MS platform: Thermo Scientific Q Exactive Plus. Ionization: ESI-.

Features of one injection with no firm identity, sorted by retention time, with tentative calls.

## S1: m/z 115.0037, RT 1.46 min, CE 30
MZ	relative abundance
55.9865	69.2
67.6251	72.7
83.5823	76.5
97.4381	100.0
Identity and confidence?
Ion formula C4H3O4-; adduct and structure open. A better scan would help confirm this. Some main peaks are unassigned, so the spectrum may be mixed.

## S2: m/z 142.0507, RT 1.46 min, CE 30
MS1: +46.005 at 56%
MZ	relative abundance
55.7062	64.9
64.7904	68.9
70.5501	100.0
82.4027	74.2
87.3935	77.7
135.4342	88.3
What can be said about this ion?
Ion formula C6H8NO3-; adduct and structure open. A better scan would help confirm this. Some main peaks are unassigned, so the spectrum may be mixed.

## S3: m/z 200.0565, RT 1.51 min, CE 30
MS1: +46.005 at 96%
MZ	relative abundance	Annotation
70.0297	11.3	C3H4NO-
70.9130	4.5
112.0762	13.1	C6H10NO- loss of C2O4
138.0558	12.1	C7H8NO2- loss of CH2O3
156.0666	100.0	C7H10NO3- loss of CO2
182.0458	11.6	C8H8NO4- loss of H2O
184.9637	4.1
188.8075	4.7
200.0564	59.6	precursor
Annotation?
Tentatively 2-(prop-2-enoylamino)pentanedioic acid, C=CC(=O)NC(CCC(=O)O)C(=O)O (C8H11NO5, [M-H]-).
Chance of each structure for C8H11NO5 [M-H]-: 55% 2-(prop-2-enoylamino)pentanedioic acid, C=CC(=O)NC(CCC(=O)O)C(=O)O; 3% O=CC=CNC(CCC(=O)O)C(=O)O (in silico); 42% not listed

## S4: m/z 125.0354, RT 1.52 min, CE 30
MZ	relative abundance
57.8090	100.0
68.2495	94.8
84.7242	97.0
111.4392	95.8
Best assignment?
Ion formula probably C5H5N2O2-. A better scan would help confirm this. Some main peaks are unassigned, so the spectrum may be mixed.

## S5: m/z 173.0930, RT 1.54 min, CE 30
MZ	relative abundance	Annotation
73.0294	7.5	C3H5O2-
73.0406	16.0	C2H5N2O-
85.0656	9.9	C5H9O- loss of C2H4N2O2
100.0011	7.5
111.0446	11.9	C6H7O2- loss of CH6N2O
116.0715	63.5	C5H10NO2- loss of C2H3NO
127.9923	6.1
128.9644	44.9
129.0556	15.5	C6H9O3- loss of CH4N2
129.1031	72.5	C6H13N2O- loss of CO2
173.0933	100.0	precursor
Best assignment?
Tentatively Gly-Val, CC(C)C(NC(=O)CN)C(=O)O or a related isomer (C7H14N2O3, [M-H]-). Class: Carboxylic acids and derivatives.
Chance of each structure for C7H14N2O3 [M-H]-: 52% Gly-Val, CC(C)C(NC(=O)CN)C(=O)O; 48% not listed

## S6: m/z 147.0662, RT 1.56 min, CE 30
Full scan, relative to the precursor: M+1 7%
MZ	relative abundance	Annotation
59.0138	11.4	C2H3O2- loss of C4H8O2
61.9883	100.0
71.0137	11.8	C3H3O2- loss of C3H8O2
71.0501	19.1	C4H7O- loss of C2H4O3
85.0293	16.0	C4H5O2- loss of C2H6O2
87.0081	8.5	C3H3O3- loss of C3H8O
87.0451	11.5	C4H7O2- loss of C2H4O2
101.0605	36.9	C5H9O2- loss of CH2O2
102.9484	14.6
115.0034	11.4
129.0195	12.3
129.0557	35.3	C6H9O3- loss of H2O
147.0659	40.1	precursor
What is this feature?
Ion formula C6H11O4-; adduct and structure open.

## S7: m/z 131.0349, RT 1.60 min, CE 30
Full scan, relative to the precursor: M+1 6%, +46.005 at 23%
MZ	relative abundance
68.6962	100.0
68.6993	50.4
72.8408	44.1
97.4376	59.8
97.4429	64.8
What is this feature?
Ion formula C5H7O4-; adduct and structure open. A better scan would help confirm this. Some main peaks are unassigned, so the spectrum may be mixed.

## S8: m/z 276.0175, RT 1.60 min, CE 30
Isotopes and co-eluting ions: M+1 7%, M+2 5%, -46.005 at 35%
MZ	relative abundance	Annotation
54.9530	3.0
102.9487	16.0
103.9197	4.6
130.0873	4.0
186.0222	100.0	C7H8NO3S- loss of C2H2O4
195.8436	3.6
202.2097	3.8
204.0328	35.4	C7H10NO4S- loss of C2O3
230.0114	17.6
232.0278	18.0	C8H10NO5S- loss of CO2
248.0226	96.4	C8H10NO6S- loss of CO
255.0909	3.2
276.0177	7.1	precursor
Identity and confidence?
Ion formula probably C9H10NO7S-.

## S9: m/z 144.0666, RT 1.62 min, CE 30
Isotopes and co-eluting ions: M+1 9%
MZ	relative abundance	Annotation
58.0297	60.5	C2H4NO- loss of C4H6O2
70.0169	39.4
94.8790	28.8
100.0766	100.0	C5H10NO- loss of CO2
102.0560	96.0	C4H8NO2- loss of C2H2O
144.0658	52.6	precursor
What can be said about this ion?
Tentatively 4-acetamidobutanoate, CC(=O)NCCCC(=O)O (C6H11NO3, [M-H]-). Class: Carboxylic acids and derivatives.
Chance of each structure for C6H11NO3 [M-H]-: 51% 4-acetamidobutanoate, CC(=O)NCCCC(=O)O; 5% 2-acetamidobutanoic acid, CCC(NC(C)=O)C(=O)O; 44% not listed

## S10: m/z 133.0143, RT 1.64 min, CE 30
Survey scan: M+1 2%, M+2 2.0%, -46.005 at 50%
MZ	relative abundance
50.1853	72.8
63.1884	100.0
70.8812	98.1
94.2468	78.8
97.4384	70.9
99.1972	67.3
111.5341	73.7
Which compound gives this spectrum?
Ion formula C4H5O5-; adduct and structure open. A better scan would help confirm this. Some main peaks are unassigned, so the spectrum may be mixed.

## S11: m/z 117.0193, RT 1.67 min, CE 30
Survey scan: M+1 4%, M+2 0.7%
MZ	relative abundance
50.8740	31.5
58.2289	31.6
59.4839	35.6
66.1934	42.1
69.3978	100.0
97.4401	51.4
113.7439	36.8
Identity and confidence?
Ion formula C4H5O4-; adduct and structure open. A better scan would help confirm this. Some main peaks are unassigned, so the spectrum may be mixed.

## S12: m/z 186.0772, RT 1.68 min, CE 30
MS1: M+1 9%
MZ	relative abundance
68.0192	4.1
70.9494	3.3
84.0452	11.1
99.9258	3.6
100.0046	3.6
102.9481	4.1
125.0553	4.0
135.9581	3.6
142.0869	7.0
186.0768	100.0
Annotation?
C8H12NO4-; most likely C8H13NO4 as [M-H]-. No structure assigned.

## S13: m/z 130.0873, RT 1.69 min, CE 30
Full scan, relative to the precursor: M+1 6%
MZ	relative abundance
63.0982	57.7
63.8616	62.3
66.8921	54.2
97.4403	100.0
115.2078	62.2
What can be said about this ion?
Ion formula C6H12NO2-; adduct and structure open. A better scan would help confirm this. Some main peaks are unassigned, so the spectrum may be mixed.

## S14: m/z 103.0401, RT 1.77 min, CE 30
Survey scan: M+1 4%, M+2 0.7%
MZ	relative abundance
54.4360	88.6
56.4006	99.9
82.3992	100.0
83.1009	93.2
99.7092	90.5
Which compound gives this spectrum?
Ion formula probably C4H7O3-. A better scan would help confirm this. Some main peaks are unassigned, so the spectrum may be mixed.

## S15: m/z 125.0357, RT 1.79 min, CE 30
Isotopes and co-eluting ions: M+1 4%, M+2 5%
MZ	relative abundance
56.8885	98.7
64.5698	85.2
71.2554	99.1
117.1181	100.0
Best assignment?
Ion formula C5H5N2O2-; adduct and structure open. A better scan would help confirm this. Some main peaks are unassigned, so the spectrum may be mixed.
